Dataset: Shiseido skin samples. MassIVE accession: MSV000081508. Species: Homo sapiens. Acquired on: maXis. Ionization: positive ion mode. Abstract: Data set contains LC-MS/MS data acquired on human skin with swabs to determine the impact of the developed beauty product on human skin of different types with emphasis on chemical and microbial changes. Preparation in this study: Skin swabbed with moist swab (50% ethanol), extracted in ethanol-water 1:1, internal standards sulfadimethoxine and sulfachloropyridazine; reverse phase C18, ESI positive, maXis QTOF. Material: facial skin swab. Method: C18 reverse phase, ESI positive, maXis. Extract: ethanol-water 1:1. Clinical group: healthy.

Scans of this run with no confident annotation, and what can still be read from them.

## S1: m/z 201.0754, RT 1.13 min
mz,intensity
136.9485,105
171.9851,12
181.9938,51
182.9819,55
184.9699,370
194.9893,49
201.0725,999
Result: Likely inorganic or metal-containing ion. Estimated probability 0.80.

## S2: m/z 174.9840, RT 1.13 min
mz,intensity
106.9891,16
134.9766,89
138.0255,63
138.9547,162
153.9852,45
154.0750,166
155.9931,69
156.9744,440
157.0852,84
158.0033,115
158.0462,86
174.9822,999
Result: Likely inorganic or metal-containing ion. A better scan would help confirm this. Estimated probability 0.68.

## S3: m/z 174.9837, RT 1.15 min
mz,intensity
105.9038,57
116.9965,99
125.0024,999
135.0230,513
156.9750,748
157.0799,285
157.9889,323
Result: Likely inorganic or metal-containing ion. A better scan would help confirm this. Estimated probability 0.72.

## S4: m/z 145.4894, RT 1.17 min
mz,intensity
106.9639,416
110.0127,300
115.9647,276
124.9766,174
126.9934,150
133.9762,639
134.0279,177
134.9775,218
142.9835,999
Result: Likely inorganic or metal-containing ion. Estimated probability 0.80.

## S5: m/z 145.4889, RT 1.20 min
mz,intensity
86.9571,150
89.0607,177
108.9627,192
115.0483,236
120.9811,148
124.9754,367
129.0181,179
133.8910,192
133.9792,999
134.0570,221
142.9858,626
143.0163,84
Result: Likely inorganic or metal-containing ion. A better scan would help confirm this. Estimated probability 0.78.

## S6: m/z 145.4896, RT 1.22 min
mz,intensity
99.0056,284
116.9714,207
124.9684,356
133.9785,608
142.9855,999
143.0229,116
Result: Likely inorganic or metal-containing ion. Estimated probability 0.80.

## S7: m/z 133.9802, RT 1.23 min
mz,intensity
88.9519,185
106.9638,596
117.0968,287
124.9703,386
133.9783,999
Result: Likely inorganic or metal-containing ion. A better scan would help confirm this. Estimated probability 0.76.

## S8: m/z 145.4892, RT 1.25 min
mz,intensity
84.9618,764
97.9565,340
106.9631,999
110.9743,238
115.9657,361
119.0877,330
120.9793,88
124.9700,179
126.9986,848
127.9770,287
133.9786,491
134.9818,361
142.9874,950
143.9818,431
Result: Likely inorganic or metal-containing ion. A better scan would help confirm this. Estimated probability 0.74.
